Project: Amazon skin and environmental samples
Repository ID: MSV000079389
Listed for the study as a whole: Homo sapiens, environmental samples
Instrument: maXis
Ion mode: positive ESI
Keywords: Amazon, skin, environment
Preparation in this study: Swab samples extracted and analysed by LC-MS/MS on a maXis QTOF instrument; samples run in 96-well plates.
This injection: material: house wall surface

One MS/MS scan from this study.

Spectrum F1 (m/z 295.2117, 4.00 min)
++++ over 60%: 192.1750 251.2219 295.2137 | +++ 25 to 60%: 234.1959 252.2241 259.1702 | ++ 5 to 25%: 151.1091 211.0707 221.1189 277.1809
Neutral losses: CO2 to 251.2219.
